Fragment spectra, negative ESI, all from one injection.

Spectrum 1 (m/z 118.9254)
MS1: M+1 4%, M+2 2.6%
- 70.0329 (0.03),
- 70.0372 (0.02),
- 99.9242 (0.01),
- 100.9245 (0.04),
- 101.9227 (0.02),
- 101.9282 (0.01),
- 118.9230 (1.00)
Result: Likely inorganic or metal-containing ion. RT 242 s. CE 21.5.

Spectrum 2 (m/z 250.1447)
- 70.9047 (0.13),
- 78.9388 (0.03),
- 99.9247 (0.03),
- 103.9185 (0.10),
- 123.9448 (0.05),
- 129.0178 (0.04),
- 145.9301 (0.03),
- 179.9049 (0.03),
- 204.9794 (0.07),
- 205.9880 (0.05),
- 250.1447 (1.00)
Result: Likely inorganic or metal-containing ion. This scan alone may not settle the call. RT 245 s. CE 21.5.

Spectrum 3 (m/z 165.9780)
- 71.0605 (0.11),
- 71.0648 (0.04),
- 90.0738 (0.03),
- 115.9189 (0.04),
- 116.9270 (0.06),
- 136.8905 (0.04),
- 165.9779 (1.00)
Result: Likely inorganic or metal-containing ion. This scan alone may not settle the call. RT 243 s. CE 21.5.

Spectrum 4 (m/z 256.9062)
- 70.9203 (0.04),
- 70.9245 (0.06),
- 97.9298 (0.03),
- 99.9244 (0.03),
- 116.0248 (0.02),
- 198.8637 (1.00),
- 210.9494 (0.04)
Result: Likely inorganic or metal-containing ion. This scan alone may not settle the call. RT 242 s. CE 21.5.

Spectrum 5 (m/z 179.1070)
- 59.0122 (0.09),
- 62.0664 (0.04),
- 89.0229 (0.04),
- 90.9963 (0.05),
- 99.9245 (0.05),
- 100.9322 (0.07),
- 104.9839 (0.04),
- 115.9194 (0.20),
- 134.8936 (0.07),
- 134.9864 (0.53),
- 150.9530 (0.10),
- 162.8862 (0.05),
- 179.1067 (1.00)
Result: Likely inorganic or metal-containing ion. The spectrum may be mixed. RT 243 s. CE 21.5.

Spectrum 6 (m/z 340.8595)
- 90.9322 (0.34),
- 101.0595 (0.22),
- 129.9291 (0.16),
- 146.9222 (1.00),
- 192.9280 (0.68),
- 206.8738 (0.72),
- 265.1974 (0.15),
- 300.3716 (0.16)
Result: Likely inorganic or metal-containing ion. RT 243 s. CE 21.5.

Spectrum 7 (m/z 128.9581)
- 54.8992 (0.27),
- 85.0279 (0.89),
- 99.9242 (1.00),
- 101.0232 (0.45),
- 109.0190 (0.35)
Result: Likely inorganic or metal-containing ion. This scan alone may not settle the call. The spectrum may be mixed. RT 243 s. CE 21.5.

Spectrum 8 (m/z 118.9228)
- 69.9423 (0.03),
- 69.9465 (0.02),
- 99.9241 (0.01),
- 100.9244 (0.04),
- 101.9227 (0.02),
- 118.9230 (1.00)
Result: Likely inorganic or metal-containing ion. RT 244 s. CE 21.5.

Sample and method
Sample origin: Solanum lycopersicum
Acquired on: Thermo Q Exactive Plus Orbitrap
This injection: method: C30 reversed phase, negative mode; treatment: hypoxia (48 h waterlogging); strain: Moneymaker; material: roots; extract: isopropanol/chloroform/methanol lipid extraction
Title: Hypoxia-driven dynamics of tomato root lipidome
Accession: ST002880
